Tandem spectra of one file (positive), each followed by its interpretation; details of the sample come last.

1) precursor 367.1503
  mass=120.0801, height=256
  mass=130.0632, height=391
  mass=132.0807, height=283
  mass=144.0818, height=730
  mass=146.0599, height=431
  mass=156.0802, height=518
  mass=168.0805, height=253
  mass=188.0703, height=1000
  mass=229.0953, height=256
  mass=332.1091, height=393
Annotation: Tentatively 1-beta-D-Glucopyranosyl-L-tryptophan, NC(Cc1cn(C2OC(CO)C(O)C(O)C2O)c2ccccc12)C(=O)O (C17H22N2O7, [M+H]+). Eluted at 0.9 min.
Chance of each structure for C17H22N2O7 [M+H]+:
  1-beta-D-Glucopyranosyl-L-tryptophan, NC(Cc1cn(C2OC(CO)C(O)C(O)C2O)c2ccccc12)C(=O)O, p=66%
  Tryptophan 2-C-mannoside, NC(Cc1c(C2OC(CO)C(O)C(O)C2O)[nH]c2ccccc12)C(=O)O, p=9%
  not listed, p=25%
Assigned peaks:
  229.0953: C13H13N2O2+
  188.0703: C11H10NO2+
  168.0805: C12H10N+
  156.0802: C11H10N+
  146.0599: C9H8NO+
  132.0807: C9H10N+
  120.0801: C8H10N+

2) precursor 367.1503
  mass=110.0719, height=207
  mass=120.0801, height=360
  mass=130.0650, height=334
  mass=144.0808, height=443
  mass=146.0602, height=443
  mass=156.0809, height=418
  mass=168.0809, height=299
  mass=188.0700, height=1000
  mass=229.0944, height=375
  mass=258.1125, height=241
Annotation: Tentatively 1-beta-D-Glucopyranosyl-L-tryptophan, NC(Cc1cn(C2OC(CO)C(O)C(O)C2O)c2ccccc12)C(=O)O (C17H22N2O7, [M+H]+). Class: Nucleoside and nucleotide analogues. Eluted at 1.0 min.
Chance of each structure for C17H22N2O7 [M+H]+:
  1-beta-D-Glucopyranosyl-L-tryptophan, NC(Cc1cn(C2OC(CO)C(O)C(O)C2O)c2ccccc12)C(=O)O, p=66%
  Tryptophan 2-C-mannoside, NC(Cc1c(C2OC(CO)C(O)C(O)C2O)[nH]c2ccccc12)C(=O)O, p=9%
  not listed, p=25%
Assigned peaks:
  258.1125: C15H16NO3+
  229.0944: C10H15NO5+•
  188.0700: C11H10NO2+
  168.0809: C12H10N+
  156.0809: C11H10N+
  146.0602: C9H8NO+
  144.0808: C10H10N+
  130.0650: C9H8N+
  120.0801: C8H10N+

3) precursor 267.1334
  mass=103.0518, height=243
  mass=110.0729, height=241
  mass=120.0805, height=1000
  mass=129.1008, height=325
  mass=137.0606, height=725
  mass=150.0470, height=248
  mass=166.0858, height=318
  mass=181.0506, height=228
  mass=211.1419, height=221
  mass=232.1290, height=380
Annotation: Best ion formula, uncertain: C13H19N2O4+. A better scan would help confirm this. Eluted at 1.0 min.

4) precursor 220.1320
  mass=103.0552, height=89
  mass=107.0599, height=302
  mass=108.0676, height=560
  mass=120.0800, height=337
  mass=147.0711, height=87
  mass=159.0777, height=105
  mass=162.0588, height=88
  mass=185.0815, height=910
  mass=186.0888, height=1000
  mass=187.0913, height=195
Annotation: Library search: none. No formula scored well. By mass alone: 120.0800 C8H10N+. Eluted at 1.0 min.

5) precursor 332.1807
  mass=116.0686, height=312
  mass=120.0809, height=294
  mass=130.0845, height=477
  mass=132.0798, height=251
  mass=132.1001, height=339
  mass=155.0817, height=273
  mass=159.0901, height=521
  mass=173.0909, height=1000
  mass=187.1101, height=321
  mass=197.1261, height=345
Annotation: C14H26N3O6+; most likely C14H25N3O6 as [M+H]+. No structure assigned. A better scan would help confirm this. Eluted at 1.1 min.
Assigned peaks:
  173.0909: C7H13N2O3+
  155.0817: C7H11N2O2+
  132.0798: C9H10N+
  120.0809: C8H10N+

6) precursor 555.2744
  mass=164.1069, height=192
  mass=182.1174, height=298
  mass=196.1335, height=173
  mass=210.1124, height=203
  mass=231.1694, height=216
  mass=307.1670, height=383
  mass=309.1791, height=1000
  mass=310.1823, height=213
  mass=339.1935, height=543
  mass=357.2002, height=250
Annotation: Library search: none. No formula scored well. Neutral losses: C12H20O10 to 231.1694. By mass alone: 164.1069 C10H14NO+. Eluted at 1.2 min.

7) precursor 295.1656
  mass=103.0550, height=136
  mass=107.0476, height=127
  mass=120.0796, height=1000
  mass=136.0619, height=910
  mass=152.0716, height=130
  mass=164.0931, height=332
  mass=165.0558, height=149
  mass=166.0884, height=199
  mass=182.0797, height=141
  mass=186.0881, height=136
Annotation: C15H23N2O4+; most likely C15H22N2O4 as [M+H]+. No structure assigned. A better scan would help confirm this. Eluted at 1.2 min.
Assigned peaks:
  182.0797: C9H12NO3+
  165.0558: C12H7N+•
  164.0931: C9H12N2O+•
  136.0619: C7H8N2O+•
  120.0796: C8H10N+
  103.0550: C8H7+

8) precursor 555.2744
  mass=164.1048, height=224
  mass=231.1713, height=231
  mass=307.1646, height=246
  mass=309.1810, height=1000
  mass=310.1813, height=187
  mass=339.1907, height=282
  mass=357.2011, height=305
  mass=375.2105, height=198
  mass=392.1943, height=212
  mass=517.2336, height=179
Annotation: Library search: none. No formula scored well. Neutral losses: C6H12O6 to 375.2105, C12H20O10 to 231.1713. Eluted at 1.3 min.

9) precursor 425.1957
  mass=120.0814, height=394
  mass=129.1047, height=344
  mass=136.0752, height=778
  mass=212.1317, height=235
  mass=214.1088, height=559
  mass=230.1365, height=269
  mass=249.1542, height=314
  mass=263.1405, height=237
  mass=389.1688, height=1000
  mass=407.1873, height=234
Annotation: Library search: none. No formula scored well. By mass alone: 120.0814 C8H10N+. Eluted at 1.3 min.

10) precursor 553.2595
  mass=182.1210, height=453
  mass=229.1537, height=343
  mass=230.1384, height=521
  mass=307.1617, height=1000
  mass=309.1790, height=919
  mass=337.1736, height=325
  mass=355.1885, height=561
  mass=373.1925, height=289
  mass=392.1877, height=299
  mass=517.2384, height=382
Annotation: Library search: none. No formula scored well. Neutral losses: 2 H2O to 517.2384, C12H20O10 to 229.1537. Eluted at 1.4 min.

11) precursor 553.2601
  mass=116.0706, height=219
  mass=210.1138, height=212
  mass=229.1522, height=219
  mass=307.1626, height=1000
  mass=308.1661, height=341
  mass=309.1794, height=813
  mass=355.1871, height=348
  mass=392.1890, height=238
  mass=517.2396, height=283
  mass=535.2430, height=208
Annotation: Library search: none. No formula scored well. Neutral losses: 2 H2O to 517.2396, C12H20O10 to 229.1522. By mass alone: 116.0706 C5H10NO2+. Eluted at 1.4 min.

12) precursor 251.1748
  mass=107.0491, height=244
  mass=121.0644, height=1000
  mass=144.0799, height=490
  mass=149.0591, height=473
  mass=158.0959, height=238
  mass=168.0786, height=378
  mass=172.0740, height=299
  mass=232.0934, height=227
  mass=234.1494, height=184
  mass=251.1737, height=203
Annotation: Best ion formula, uncertain: C14H23N2O2+. Eluted at 1.4 min.
Assigned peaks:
  251.1737: C14H23N2O2+ precursor
  234.1494: C14H20NO2+ (NH3 lost)
  158.0959: C11H12N+ (C3H11NO2 lost)
  149.0591: C9H9O2+
  121.0644: C8H9O+
  107.0491: C7H7O+

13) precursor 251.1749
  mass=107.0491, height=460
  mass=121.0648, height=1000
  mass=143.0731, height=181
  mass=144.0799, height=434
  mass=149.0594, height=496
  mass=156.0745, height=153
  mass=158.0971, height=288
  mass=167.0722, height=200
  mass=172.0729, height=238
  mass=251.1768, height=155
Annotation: Best ion formula, uncertain: C14H23N2O2+. Eluted at 1.5 min.
Assigned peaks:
  251.1768: C14H23N2O2+ precursor
  158.0971: C11H12N+ (C3H11NO2 lost)
  149.0594: C9H9O2+
  121.0648: C8H9O+
  107.0491: C7H7O+

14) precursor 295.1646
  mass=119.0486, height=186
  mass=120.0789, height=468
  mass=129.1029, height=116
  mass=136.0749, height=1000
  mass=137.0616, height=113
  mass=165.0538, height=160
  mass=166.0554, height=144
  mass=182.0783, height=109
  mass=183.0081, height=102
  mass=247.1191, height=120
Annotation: C15H23N2O4+; most likely C15H22N2O4 as [M+H]+. No structure assigned. Eluted at 1.5 min.
Assigned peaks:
  247.1191: C14H17NO3+•
  165.0538: C9H9O3+
  136.0749: C8H10NO+
  129.1029: C6H13N2O+
  119.0486: C8H7O+

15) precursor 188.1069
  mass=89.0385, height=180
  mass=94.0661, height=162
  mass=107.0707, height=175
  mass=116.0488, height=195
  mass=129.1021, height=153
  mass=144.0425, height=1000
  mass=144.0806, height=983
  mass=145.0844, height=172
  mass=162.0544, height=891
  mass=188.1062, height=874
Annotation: C12H14NO+; most likely C12H13NO as [M+H]+. No structure assigned. Much of the strong signal is not assigned to this ion. Eluted at 1.7 min.

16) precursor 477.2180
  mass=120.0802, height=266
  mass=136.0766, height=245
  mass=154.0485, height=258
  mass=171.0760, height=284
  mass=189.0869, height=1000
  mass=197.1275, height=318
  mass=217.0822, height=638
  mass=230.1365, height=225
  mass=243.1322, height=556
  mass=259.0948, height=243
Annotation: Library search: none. No formula scored well. By mass alone: 120.0802 C8H10N+. Eluted at 1.7 min.

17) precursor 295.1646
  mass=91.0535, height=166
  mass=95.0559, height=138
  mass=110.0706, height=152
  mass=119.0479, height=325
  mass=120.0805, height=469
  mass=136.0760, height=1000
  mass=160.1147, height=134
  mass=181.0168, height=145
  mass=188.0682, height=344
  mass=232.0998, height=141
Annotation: C15H23N2O4+; most likely C15H22N2O4 as [M+H]+. No structure assigned. Eluted at 1.8 min.
Assigned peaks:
  136.0760: C8H10NO+
  120.0805: C8H10N+
  119.0479: C8H7O+
  91.0535: C7H7+

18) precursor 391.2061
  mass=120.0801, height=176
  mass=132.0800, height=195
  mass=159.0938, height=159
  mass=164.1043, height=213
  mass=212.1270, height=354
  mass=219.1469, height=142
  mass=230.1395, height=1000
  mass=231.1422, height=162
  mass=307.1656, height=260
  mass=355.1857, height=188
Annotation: C17H31N2O8+; most likely C17H30N2O8 as [M+H]+. No structure assigned. A better scan would help confirm this. Eluted at 1.8 min.
Chance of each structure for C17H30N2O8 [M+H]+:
  CC(C)CC(NCC(=O)C(O)C(O)C(O)CO)C(=O)N1CCCC1C(=O)O (in silico), p=14%
  not listed, p=86%
Assigned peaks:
  355.1857: C17H27N2O6+ (2 H2O lost)
  307.1656: C16H23N2O4+ (CH8O4 lost)
  230.1395: C11H20NO4+
  212.1270: C11H18NO3+
  132.0800: C9H10N+
  120.0801: C8H10N+

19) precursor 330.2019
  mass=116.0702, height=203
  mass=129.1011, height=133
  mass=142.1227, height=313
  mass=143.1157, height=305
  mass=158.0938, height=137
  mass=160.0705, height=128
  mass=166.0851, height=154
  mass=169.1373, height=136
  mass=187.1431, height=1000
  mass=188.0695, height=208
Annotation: Best ion formula, uncertain: C15H28N3O5+. Class: Carboxylic acids and derivatives. Eluted at 1.8 min.
Chance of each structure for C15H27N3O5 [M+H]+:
  Ile-Thr-Pro, CCC(C)C(N)C(=O)NC(C(=O)N1CCCC1C(=O)O)C(C)O, p=10%
  Thr-Ile-Pro, CCC(C)C(NC(=O)C(N)C(C)O)C(=O)N1CCCC1C(=O)O, p=7%
  Leu-Thr-Pro, CC(C)CC(N)C(=O)NC(C(=O)N1CCCC1C(=O)O)C(C)O, p=3%
  not listed, p=80%
Assigned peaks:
  187.1431: C9H19N2O2+
  166.0851: C9H12NO2+
  160.0705: C5H10N3O3+
  142.1227: C8H16NO+
  129.1011: C6H13N2O+
  116.0702: C5H10NO2+

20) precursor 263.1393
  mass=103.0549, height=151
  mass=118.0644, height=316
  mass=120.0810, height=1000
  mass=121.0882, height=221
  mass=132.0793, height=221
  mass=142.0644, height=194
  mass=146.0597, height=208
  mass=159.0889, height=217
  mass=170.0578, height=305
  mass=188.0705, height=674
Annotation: C14H19N2O3+; most likely C14H18N2O3 as [M+H]+. No structure assigned. Eluted at 1.9 min.
Assigned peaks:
  188.0705: C11H10NO2+ (C3H9NO lost)
  146.0597: C9H8NO+
  142.0644: C10H8N+
  121.0882: C8H11N+•
  120.0810: C8H10N+
  118.0644: C8H8N+
  103.0549: C8H7+

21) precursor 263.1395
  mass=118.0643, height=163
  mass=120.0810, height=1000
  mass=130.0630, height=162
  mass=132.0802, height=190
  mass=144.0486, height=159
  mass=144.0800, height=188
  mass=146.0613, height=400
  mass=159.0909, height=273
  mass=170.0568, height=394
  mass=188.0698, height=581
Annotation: C14H19N2O3+; most likely C14H18N2O3 as [M+H]+. No structure assigned. Eluted at 2.0 min.
Assigned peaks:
  188.0698: C11H10NO2+ (C3H9NO lost)
  159.0909: C10H11N2+
  144.0800: C10H10N+
  132.0802: C9H10N+
  120.0810: C8H10N+
  118.0643: C8H8N+

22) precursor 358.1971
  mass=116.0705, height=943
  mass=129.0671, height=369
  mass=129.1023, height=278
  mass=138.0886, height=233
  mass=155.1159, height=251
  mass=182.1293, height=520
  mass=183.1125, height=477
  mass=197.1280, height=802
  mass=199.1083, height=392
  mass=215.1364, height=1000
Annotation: Best ion formula, uncertain: C16H28N3O6+. Eluted at 2.1 min.
Chance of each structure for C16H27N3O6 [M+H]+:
  Glu-Ile-Pro, CCC(C)C(NC(=O)C(N)CCC(=O)O)C(=O)N1CCCC1C(=O)O, p=16%
  Glu-Leu-Pro, CC(C)CC(NC(=O)C(N)CCC(=O)O)C(=O)N1CCCC1C(=O)O, p=6%
  not listed, p=78%
Assigned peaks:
  199.1083: C9H15N2O3+
  197.1280: C10H17N2O2+
  183.1125: C9H15N2O2+
  182.1293: C9H16N3O+
  129.1023: C6H13N2O+
  116.0705: C5H10NO2+

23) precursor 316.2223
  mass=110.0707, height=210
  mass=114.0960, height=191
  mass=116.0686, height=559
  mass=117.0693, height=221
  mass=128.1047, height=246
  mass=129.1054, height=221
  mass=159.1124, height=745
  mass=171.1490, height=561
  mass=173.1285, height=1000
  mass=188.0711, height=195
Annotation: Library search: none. Formula candidates: C15H30N3O4+, score 0.13. By mass alone: 110.0707 C5H8N3+. Eluted at 2.1 min.

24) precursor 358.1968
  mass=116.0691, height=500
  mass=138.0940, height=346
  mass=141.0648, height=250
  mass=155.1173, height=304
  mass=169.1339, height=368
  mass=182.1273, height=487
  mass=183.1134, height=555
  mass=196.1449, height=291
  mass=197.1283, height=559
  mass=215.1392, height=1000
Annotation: Best ion formula, uncertain: C16H28N3O6+. Eluted at 2.1 min.
Chance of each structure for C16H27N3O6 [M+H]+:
  Glu-Ile-Pro, CCC(C)C(NC(=O)C(N)CCC(=O)O)C(=O)N1CCCC1C(=O)O, p=9%
  Glu-Leu-Pro, CC(C)CC(NC(=O)C(N)CCC(=O)O)C(=O)N1CCCC1C(=O)O, p=6%
  not listed, p=85%
Assigned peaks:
  215.1392: C10H19N2O3+
  197.1283: C10H17N2O2+
  196.1449: C10H18N3O+
  183.1134: C9H15N2O2+
  182.1273: C9H16N3O+
  169.1339: C9H17N2O+
  155.1173: C8H15N2O+
  141.0648: C6H9N2O2+

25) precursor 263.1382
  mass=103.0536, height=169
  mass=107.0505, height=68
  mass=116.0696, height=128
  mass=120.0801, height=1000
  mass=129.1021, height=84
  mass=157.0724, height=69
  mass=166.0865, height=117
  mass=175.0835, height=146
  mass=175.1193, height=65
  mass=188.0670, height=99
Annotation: C14H19N2O3+; most likely C14H18N2O3 as [M+H]+. No structure assigned. Class: Carboxylic acids and derivatives. A better scan would help confirm this. Eluted at 2.2 min.
Assigned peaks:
  166.0865: C9H12NO2+ (C5H7NO lost)
  129.1021: C6H13N2O+
  120.0801: C8H10N+
  116.0696: C5H10NO2+
  103.0536: C8H7+

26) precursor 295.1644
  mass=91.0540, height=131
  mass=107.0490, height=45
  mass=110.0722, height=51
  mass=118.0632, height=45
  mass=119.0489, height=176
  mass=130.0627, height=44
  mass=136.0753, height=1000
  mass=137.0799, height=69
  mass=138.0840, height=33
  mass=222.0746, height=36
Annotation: Likely H-Tyr-Leu-OH, CC(C)CC(NC(=O)C(N)Cc1ccc(O)cc1)C(=O)O or a close isomer (C15H22N2O4, [M+H]+). Eluted at 2.3 min.
Chance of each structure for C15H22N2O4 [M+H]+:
  H-Tyr-Leu-OH, CC(C)CC(NC(=O)C(N)Cc1ccc(O)cc1)C(=O)O, p=38%
  H-Tyr-Ile-OH, CCC(C)C(NC(=O)C(N)Cc1ccc(O)cc1)C(=O)O, p=9%
  not listed, p=53%
Assigned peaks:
  136.0753: C8H10NO+
  119.0489: C8H7O+
  107.0490: C7H7O+
  91.0540: C7H7+

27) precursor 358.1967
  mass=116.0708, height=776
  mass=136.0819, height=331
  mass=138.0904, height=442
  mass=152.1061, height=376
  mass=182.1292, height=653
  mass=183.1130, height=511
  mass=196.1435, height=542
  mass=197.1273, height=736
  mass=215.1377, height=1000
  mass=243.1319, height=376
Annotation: Best ion formula, uncertain: C16H28N3O6+. Class: Carboxylic acids and derivatives. Eluted at 2.3 min.
Chance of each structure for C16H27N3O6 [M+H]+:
  Glu-Ile-Pro, CCC(C)C(NC(=O)C(N)CCC(=O)O)C(=O)N1CCCC1C(=O)O, p=21%
  Glu-Leu-Pro, CC(C)CC(NC(=O)C(N)CCC(=O)O)C(=O)N1CCCC1C(=O)O, p=10%
  not listed, p=69%
Assigned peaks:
  243.1319: C11H19N2O4+
  215.1377: C10H19N2O3+
  197.1273: C10H17N2O2+
  196.1435: C10H18N3O+
  183.1130: C9H15N2O2+
  182.1292: C9H16N3O+
  152.1061: C9H14NO+
  138.0904: C8H12NO+
  116.0708: C5H10NO2+

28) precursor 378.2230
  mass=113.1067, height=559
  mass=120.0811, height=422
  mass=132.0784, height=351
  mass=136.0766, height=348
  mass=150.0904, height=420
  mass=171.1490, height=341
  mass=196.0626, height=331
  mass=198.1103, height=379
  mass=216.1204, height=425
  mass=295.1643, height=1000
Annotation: Best ion formula, uncertain: C16H32N3O7+. This ion alone may not settle the call. Eluted at 2.3 min.

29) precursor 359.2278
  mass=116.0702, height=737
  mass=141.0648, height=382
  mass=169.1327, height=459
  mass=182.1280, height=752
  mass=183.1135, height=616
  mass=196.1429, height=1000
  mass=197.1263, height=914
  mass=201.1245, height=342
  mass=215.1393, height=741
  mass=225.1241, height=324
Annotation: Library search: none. No formula scored well. By mass alone: 141.0648 C6H9N2O2+, 116.0702 C5H10NO2+. Eluted at 2.4 min.

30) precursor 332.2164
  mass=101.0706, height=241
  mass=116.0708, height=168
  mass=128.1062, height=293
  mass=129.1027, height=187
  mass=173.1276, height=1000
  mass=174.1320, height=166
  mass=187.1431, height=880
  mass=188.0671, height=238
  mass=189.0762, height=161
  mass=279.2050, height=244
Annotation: C15H30N3O5+; most likely C15H29N3O5 as [M+H]+. No structure assigned. A better scan would help confirm this. Eluted at 2.4 min.
Assigned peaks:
  189.0762: C8H13O5+
  187.1431: C9H19N2O2+
  173.1276: C8H17N2O2+
  129.1027: C6H13N2O+
  128.1062: C7H14NO+
  116.0708: C5H10NO2+
  101.0706: C4H9N2O+

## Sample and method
The study covers: Homo sapiens, Rattus norvegicus
MS platform: maXis
Preparation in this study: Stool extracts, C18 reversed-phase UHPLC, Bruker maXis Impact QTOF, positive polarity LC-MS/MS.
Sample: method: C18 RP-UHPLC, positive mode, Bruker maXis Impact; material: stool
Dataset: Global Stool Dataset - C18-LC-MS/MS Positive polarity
